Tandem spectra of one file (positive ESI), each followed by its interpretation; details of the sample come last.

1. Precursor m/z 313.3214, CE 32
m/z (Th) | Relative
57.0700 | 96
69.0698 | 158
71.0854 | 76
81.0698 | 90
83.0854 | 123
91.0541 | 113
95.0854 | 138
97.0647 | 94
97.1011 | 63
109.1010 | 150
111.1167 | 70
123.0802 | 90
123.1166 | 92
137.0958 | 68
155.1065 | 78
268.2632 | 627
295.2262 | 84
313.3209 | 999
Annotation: Ion formula probably C19H41N2O+. Confidence 0.78. The spectrum may be mixed. Eluted at 3.5 min.
Assigned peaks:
57.0700 C4H9+
69.0698 C5H9+
71.0854 C5H11+
81.0698 C6H9+
83.0854 C6H11+
91.0541 C7H7+
95.0854 C7H11+
97.0647 C6H9O+
97.1011 C7H13+
109.1010 C8H13+
111.1167 C8H15+
137.0958 C9H13O+
268.2632 C17H34NO+ loss of C2H7N
313.3209 C19H41N2O+ precursor
Chance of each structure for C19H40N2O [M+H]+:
N-[3-(dimethylamino)propyl]tetradecanamide, CCCCCCCCCCCCCC(=O)NCCCN(C)C 14%
something else 86%

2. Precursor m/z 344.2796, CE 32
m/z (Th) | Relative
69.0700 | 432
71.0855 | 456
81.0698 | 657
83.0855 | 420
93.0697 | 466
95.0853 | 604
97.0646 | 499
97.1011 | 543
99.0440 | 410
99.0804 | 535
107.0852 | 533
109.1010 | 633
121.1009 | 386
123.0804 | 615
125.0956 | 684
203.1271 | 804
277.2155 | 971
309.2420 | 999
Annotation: Likely formula C19H34O4 ([M+NH4]+, ion C19H38NO4+). Confidence 0.85. The spectrum may be mixed. Eluted at 3.7 min.
Assigned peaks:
69.0700 C5H9+
71.0855 C5H11+
81.0698 C6H9+
83.0855 C6H11+
93.0697 C7H9+
95.0853 C7H11+
97.0646 C6H9O+
97.1011 C7H13+
99.0440 C5H7O2+
99.0804 C6H11O+
107.0852 C8H11+
109.1010 C8H13+
125.0956 C8H13O+
203.1271 C10H19O4+
277.2155 C18H29O2+ loss of CH9NO2
309.2420 C19H33O3+ loss of H2O + NH3

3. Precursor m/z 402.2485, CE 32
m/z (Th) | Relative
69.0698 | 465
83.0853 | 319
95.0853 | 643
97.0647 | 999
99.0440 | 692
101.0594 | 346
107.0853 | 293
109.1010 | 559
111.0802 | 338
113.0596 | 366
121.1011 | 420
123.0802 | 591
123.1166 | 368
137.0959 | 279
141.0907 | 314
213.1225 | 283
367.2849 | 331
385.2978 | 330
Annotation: Ion formula probably C20H36NO7+. Confidence 0.76. The spectrum may be mixed. Eluted at 3.8 min.
Assigned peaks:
69.0698 C5H9+
83.0853 C6H11+
95.0853 C7H11+
97.0647 C6H9O+
99.0440 C5H7O2+
101.0594 C5H9O2+
107.0853 C8H11+
109.1010 C8H13+
111.0802 C7H11O+
113.0596 C6H9O2+
137.0959 C9H13O+
141.0907 C8H13O2+

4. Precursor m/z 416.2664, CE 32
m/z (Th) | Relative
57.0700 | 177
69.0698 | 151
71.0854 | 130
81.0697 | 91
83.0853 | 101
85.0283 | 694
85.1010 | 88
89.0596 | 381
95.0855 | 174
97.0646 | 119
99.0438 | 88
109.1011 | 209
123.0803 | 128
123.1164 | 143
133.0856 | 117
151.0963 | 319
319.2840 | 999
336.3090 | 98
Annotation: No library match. Tentative formulas, best first: C20H39N3O4P+ (93% of fragment height). Small ions: 109.1011 C8H13+, 95.0855 C7H11+, 89.0596 C4H9O2+, 85.1010 C6H13+, 85.0283 C4H5O2+, 83.0853 C6H11+, 81.0697 C6H9+, 71.0854 C5H11+, 69.0698 C5H9+, 57.0700 C4H9+. The spectrum may be mixed. Eluted at 4.1 min.

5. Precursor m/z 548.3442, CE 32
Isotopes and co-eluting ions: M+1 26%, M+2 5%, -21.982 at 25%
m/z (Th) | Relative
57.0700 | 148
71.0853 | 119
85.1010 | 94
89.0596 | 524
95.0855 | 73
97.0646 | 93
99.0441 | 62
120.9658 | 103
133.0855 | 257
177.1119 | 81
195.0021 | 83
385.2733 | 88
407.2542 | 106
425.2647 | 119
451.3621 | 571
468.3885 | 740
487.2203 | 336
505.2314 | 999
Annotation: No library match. Formula: undetermined. Precursor loses SO3 to 468.3885. Small ions: 95.0855 C7H11+, 89.0596 C4H9O2+, 85.1010 C6H13+, 71.0853 C5H11+, 57.0700 C4H9+. Eluted at 4.3 min.

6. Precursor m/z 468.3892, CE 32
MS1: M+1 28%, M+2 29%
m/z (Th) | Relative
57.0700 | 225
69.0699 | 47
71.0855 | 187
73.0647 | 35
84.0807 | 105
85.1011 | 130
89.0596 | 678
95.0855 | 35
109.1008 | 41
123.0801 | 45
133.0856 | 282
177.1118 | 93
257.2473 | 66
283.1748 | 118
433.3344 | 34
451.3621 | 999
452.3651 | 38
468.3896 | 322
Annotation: [M+NH4]+ of C24H50O7; a weak lead is Hexaethylene glycol monododecyl ether, CCCCCCCCCCCCOCCOCCOCCOCCOCCOCCO or something close to it. Confidence 0.52. Eluted at 4.3 min.
Assigned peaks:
57.0700 C4H9+
69.0699 C5H9+
71.0855 C5H11+
85.1011 C6H13+
109.1008 C8H13+
257.2473 C16H33O2+
283.1748 C12H27O7+
451.3621 C24H51O7+ loss of NH3
468.3896 C24H54NO7+ precursor
Chance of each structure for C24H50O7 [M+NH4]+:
Hexaethylene glycol monododecyl ether, CCCCCCCCCCCCOCCOCCOCCOCCOCCOCCO 37%
something else 63%

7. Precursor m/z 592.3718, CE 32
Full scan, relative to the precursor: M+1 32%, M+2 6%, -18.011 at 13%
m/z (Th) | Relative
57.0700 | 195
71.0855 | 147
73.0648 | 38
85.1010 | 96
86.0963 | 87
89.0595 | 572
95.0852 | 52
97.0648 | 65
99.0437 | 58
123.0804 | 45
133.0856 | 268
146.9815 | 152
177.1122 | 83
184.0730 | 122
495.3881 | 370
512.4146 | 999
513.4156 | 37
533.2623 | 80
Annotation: Likely formula C26H54O11S ([M+NH4]+, ion C26H58NO11S+). Confidence 0.85. Eluted at 4.3 min.
Assigned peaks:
57.0700 C4H9+
71.0855 C5H11+
85.1010 C6H13+
89.0595 C4H9O2+
95.0852 C7H11+
97.0648 C6H9O+
99.0437 C5H7O2+
133.0856 C6H13O3+
177.1122 C8H17O4+
184.0730 C9H12O4+•
495.3881 C26H55O8+ loss of H3NO3S
Chance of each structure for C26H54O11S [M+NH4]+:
CCCCCCCCCCCCOCCOCCOCCOCCOCCOCCOCCOS(=O)(=O)O 52%
something else 48%

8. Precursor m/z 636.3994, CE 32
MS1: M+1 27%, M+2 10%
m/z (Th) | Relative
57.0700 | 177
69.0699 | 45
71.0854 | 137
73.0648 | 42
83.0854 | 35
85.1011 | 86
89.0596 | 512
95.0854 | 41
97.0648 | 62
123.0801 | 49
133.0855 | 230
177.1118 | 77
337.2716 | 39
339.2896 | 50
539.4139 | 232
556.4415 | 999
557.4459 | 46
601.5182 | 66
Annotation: Ion formula probably C28H62NO12S+. Confidence 0.89. Eluted at 4.4 min.
Assigned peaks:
57.0700 C4H9+
69.0699 C5H9+
71.0854 C5H11+
73.0648 C4H9O+
85.1011 C6H13+
89.0596 C4H9O2+
95.0854 C7H11+
97.0648 C6H9O+
133.0855 C6H13O3+
177.1118 C8H17O4+
339.2896 C21H39O3+
539.4139 C28H59O9+ loss of H3NO3S

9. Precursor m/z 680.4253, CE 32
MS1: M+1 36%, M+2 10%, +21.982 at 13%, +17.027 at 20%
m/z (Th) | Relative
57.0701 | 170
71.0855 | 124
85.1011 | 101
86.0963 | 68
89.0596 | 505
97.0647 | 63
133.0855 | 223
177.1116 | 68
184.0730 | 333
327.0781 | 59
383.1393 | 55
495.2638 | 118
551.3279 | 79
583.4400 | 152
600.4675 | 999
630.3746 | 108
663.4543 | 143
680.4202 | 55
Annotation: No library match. Formula: undetermined. Precursor loses SO3 to 600.4675. Small ions: 89.0596 C4H9O2+, 86.0963 C5H12N+, 85.1011 C6H13+, 71.0855 C5H11+, 57.0701 C4H9+. Eluted at 4.4 min.

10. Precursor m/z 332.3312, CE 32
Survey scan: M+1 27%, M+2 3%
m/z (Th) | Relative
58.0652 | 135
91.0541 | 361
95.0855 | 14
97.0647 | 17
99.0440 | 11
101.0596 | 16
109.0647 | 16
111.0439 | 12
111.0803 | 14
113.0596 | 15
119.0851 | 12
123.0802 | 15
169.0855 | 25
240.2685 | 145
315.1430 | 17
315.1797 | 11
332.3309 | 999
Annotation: [M]+ of C23H42N; probably Benzyl-dimethyl-tetradecylammonium, CCCCCCCCCCCCCC[N+](C)(C)Cc1ccccc1 or a near isomer. Class: Benzene and substituted derivatives. Confidence 0.89. Eluted at 4.4 min.
Assigned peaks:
58.0652 C3H8N+
91.0541 C7H7+
240.2685 C16H34N+ loss of C7H8
332.3309 C23H42N+ precursor
Chance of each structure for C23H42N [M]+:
Benzyl-dimethyl-tetradecylammonium, CCCCCCCCCCCCCC[N+](C)(C)Cc1ccccc1 89%
something else 11%

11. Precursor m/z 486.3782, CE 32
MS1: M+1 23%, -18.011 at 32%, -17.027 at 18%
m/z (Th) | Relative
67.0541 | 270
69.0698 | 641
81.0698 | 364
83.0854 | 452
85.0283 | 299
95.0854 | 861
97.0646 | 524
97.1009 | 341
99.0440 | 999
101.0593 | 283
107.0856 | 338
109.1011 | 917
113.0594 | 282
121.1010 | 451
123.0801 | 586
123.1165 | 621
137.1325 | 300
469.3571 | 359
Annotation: Likely formula C27H48O6 ([M+NH4]+, ion C27H52NO6+). Confidence 0.85. Eluted at 4.6 min.
Assigned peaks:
67.0541 C5H7+
69.0698 C5H9+
81.0698 C6H9+
83.0854 C6H11+
85.0283 C4H5O2+
95.0854 C7H11+
97.0646 C6H9O+
97.1009 C7H13+
99.0440 C5H7O2+
101.0593 C5H9O2+
107.0856 C8H11+
109.1011 C8H13+
113.0594 C6H9O2+
137.1325 C10H17+

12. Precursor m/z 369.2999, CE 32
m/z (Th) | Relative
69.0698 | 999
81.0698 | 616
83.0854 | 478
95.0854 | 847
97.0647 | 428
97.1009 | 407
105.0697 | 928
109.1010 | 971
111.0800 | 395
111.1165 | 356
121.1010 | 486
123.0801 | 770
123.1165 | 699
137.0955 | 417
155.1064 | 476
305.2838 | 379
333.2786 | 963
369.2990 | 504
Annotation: Likely formula C22H40O4 ([M+H]+, ion C22H41O4+). Confidence 0.80. The spectrum may be mixed. Eluted at 4.6 min.
Assigned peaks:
69.0698 C5H9+
81.0698 C6H9+
83.0854 C6H11+
95.0854 C7H11+
97.0647 C6H9O+
97.1009 C7H13+
105.0697 C8H9+
109.1010 C8H13+
111.0800 C7H11O+
111.1165 C8H15+
137.0955 C9H13O+
155.1064 C9H15O2+
305.2838 C21H37O+ loss of CH2O2 + H2O
333.2786 C22H37O2+ loss of 2 H2O
369.2990 C22H41O4+ precursor

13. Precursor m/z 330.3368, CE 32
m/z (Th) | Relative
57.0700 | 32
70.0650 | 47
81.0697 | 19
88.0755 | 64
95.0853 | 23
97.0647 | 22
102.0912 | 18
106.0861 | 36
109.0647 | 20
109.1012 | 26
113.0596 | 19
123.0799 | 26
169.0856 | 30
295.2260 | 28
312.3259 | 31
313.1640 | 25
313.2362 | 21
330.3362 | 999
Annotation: Ion formula probably C20H44NO2+. Confidence 0.80. The spectrum may be mixed. Eluted at 4.8 min.
Assigned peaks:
57.0700 C4H9+
70.0650 C4H8N+
81.0697 C6H9+
88.0755 C4H10NO+
95.0853 C7H11+
97.0647 C6H9O+
102.0912 C5H12NO+
106.0861 C4H12NO2+
109.1012 C8H13+
312.3259 C20H42NO+ loss of H2O
330.3362 C20H44NO2+ precursor

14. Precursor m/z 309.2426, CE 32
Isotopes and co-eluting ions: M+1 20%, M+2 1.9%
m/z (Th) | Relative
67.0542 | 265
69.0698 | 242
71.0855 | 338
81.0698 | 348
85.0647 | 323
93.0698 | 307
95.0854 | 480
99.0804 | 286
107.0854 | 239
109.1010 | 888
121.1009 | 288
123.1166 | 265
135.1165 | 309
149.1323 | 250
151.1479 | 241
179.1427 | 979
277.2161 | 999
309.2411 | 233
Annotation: Tentatively the lipid FA 18:3;O methyl ester (C19H32O3, [M+H]+). Confidence 0.52. Eluted at 5.1 min.
Assigned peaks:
67.0542 C5H7+
69.0698 C5H9+
71.0855 C5H11+
81.0698 C6H9+
85.0647 C5H9O+
93.0698 C7H9+
95.0854 C7H11+
99.0804 C6H11O+
107.0854 C8H11+
109.1010 C8H13+
135.1165 C10H15+
149.1323 C11H17+
151.1479 C11H19+
179.1427 C12H19O+
277.2161 C18H29O2+ loss of CH4O
309.2411 C19H33O3+ precursor

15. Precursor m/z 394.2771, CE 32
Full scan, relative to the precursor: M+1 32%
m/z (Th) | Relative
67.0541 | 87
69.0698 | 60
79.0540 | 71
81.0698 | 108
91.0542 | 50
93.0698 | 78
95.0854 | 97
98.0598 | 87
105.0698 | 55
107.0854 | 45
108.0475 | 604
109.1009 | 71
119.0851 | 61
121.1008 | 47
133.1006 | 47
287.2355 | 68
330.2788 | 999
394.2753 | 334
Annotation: [M+H]+ of C23H39NO2S; best candidate, uncertain: S-geranylgeranyl-cysteine, CC(C)=CCCC(C)=CCCC(C)=CCCC(C)=CCSCC(N)C(=O)O. Class: Prenol lipids. This scan alone may not settle the call. Confidence 0.53. Eluted at 5.2 min.
Assigned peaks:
67.0541 C5H7+
69.0698 C5H9+
79.0540 C6H7+
81.0698 C6H9+
91.0542 C7H7+
93.0698 C7H9+
95.0854 C7H11+
98.0598 C5H8NO+
105.0698 C8H9+
107.0854 C8H11+
108.0475 C3H10NOS+
109.1009 C8H13+
119.0851 C9H11+
133.1006 C10H13+
287.2355 C20H31O+
330.2788 C22H36NO+ loss of CH4OS
394.2753 C23H40NO2S+ precursor
Chance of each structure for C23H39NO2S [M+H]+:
S-geranylgeranyl-cysteine, CC(C)=CCCC(C)=CCCC(C)=CCCC(C)=CCSCC(N)C(=O)O 53%
CC(C)=CCCC(C)=CCC(C=C(C)CCC=C(C)C)SCC(N)C(=O)O 5%
CC(C)=CCCC(C)=CCCC(C)=CCCC(C)=CCNC(CS)C(=O)O 5%
CC(C)=CCCC(C)=CCCC(C)=CCCC(C)=CCOC(=O)C(N)CS 3%
something else 34%

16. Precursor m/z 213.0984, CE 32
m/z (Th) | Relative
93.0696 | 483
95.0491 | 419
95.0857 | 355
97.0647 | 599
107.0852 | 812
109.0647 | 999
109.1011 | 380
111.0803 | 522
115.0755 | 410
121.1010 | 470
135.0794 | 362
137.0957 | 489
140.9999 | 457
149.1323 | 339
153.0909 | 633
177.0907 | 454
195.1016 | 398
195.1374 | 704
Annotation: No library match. Formula: undetermined. Small ions: 109.1011 C8H13+, 107.0852 C8H11+, 95.0857 C7H11+, 93.0696 C7H9+. The spectrum may be mixed. Eluted at 5.2 min.

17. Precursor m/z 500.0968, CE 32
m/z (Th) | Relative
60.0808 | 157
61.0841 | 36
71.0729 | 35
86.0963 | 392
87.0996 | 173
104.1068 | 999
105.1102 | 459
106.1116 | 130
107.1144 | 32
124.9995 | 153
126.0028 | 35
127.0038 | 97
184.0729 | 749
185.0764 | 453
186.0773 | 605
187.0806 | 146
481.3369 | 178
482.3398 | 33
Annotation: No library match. Formula: undetermined. Small ions: 104.1068 C5H14NO+, 86.0963 C5H12N+, 60.0808 C3H10N+. The spectrum may be mixed. Eluted at 5.3 min.

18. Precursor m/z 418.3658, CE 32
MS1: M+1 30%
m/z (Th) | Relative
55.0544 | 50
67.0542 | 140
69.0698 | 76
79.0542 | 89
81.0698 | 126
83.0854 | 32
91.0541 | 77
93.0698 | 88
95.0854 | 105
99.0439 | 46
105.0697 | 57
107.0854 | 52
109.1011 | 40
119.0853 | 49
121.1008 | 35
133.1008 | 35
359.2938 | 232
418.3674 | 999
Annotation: Likely formula C27H48NO2 ([M]+, ion C27H48NO2+). Class: Organonitrogen compounds. Confidence 0.89. Eluted at 5.3 min.
Assigned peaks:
55.0544 C4H7+
67.0542 C5H7+
69.0698 C5H9+
79.0542 C6H7+
81.0698 C6H9+
83.0854 C6H11+
91.0541 C7H7+
93.0698 C7H9+
95.0854 C7H11+
99.0439 C5H7O2+
105.0697 C8H9+
107.0854 C8H11+
109.1011 C8H13+
119.0853 C9H11+
133.1008 C10H13+
359.2938 C24H39O2+ loss of C3H9N
418.3674 C27H48NO2+ precursor

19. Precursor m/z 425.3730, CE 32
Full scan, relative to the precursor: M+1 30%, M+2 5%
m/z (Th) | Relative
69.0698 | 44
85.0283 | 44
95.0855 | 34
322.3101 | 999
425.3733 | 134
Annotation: [M+H]+ of C25H48N2O3; a weak lead is CCCCCCCCC=CCCCCCCCC(=O)NCCC[N+](C)(C)CC(=O)[O-] or something close to it. Confidence 0.61. Eluted at 5.3 min.
Assigned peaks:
69.0698 C5H9+
85.0283 C4H5O2+
322.3101 C21H40NO+
425.3733 C25H49N2O3+ precursor
Chance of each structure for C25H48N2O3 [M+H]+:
CCCCCCCCC=CCCCCCCCC(=O)NCCC[N+](C)(C)CC(=O)[O-] 61%
something else 39%

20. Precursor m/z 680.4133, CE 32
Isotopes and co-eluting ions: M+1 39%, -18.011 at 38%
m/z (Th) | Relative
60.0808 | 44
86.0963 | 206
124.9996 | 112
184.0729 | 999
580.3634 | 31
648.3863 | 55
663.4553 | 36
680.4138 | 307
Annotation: Ion formula probably C33H63NO11P+. Confidence 0.58. Eluted at 5.3 min.
Assigned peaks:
60.0808 C3H10N+
86.0963 C5H12N+
124.9996 C2H6O4P+
184.0729 C5H15NO4P+
648.3863 C32H59NO10P+ loss of CH4O
680.4138 C33H63NO11P+ precursor

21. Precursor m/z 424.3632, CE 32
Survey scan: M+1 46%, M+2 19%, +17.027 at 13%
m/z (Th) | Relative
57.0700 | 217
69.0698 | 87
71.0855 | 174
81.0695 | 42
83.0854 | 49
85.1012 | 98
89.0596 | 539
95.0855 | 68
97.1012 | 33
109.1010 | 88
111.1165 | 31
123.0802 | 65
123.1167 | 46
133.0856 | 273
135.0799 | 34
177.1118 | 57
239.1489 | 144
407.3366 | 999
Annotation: [M+NH4]+ of C22H46O6; probably Laureth-5, CCCCCCCCCCCCOCCOCCOCCOCCOCCO or a near isomer. Class: Organooxygen compounds. Confidence 0.73. Eluted at 5.5 min.
Assigned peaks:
57.0700 C4H9+
69.0698 C5H9+
71.0855 C5H11+
81.0695 C6H9+
83.0854 C6H11+
85.1012 C6H13+
95.0855 C7H11+
109.1010 C8H13+
239.1489 C10H23O6+
407.3366 C22H47O6+ loss of NH3
Chance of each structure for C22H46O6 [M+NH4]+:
Laureth-5, CCCCCCCCCCCCOCCOCCOCCOCCOCCO 73%
something else 27%

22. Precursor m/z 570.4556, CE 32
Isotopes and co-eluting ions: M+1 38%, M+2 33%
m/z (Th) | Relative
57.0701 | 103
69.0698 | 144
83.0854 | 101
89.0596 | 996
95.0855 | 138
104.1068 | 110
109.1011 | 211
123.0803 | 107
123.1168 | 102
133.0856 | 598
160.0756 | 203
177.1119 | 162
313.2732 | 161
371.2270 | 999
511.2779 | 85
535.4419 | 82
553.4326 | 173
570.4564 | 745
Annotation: Ion formula probably C29H64NO9+. This spectrum alone may not be enough to confirm it. Confidence 0.67. Eluted at 5.7 min.
Assigned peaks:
57.0701 C4H9+
69.0698 C5H9+
83.0854 C6H11+
89.0596 C4H9O2+
95.0855 C7H11+
109.1011 C8H13+
133.0856 C6H13O3+
160.0756 C10H10NO+
177.1119 C8H17O4+
313.2732 C19H37O3+
371.2270 C16H35O9+
553.4326 C29H61O9+ loss of NH3
570.4564 C29H64NO9+ precursor

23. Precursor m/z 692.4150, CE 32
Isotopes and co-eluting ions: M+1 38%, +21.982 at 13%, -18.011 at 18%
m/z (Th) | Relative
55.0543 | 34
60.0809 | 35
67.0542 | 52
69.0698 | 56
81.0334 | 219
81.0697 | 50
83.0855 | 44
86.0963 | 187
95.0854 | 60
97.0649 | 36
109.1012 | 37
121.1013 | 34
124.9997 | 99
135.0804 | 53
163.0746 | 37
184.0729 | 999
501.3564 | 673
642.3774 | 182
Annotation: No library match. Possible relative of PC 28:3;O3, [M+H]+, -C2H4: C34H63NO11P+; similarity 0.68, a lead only. Tentative formulas, best first: C34H63NO11P+ (100% of fragment height). Small ions: 95.0854 C7H11+, 86.0963 C5H12N+, 81.0697 C6H9+, 69.0698 C5H9+, 67.0542 C5H7+. Eluted at 5.8 min.

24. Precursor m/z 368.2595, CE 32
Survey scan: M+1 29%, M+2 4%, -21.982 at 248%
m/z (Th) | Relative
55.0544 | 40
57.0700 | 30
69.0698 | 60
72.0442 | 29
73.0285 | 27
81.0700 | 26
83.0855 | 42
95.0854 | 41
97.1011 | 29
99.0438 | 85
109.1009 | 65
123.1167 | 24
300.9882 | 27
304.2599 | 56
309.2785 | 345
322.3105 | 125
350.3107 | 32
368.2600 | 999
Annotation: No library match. Formula: undetermined. Small ions: 109.1009 C8H13+, 97.1011 C7H13+, 95.0854 C7H11+, 83.0855 C6H11+, 81.0700 C6H9+, 73.0285 C3H5O2+, 72.0442 C3H6NO+, 69.0698 C5H9+, 57.0700 C4H9+, 55.0544 C4H7+. Eluted at 5.9 min.

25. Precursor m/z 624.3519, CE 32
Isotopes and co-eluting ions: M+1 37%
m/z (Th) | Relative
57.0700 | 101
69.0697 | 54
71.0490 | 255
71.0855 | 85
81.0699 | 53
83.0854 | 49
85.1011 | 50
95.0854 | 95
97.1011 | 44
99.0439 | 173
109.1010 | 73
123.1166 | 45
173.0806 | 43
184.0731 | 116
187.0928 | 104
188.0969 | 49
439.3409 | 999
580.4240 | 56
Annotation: Tentatively the lipid PS 23:1;O (C29H54NO11P, [M+H]+). Confidence 0.71. Eluted at 6.0 min.
Assigned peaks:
57.0700 C4H9+
69.0697 C5H9+
71.0490 C4H7O+
71.0855 C5H11+
81.0699 C6H9+
83.0854 C6H11+
85.1011 C6H13+
95.0854 C7H11+
97.1011 C7H13+
99.0439 C5H7O2+
109.1010 C8H13+
173.0806 C8H13O4+
184.0731 C5H15NO4P+
439.3409 C26H47O5+

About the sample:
Organism: Mus musculus
MS platform: Thermo Q Exactive HF hybrid Orbitrap
Run details: material: liver; medium: standard chow diet
Title: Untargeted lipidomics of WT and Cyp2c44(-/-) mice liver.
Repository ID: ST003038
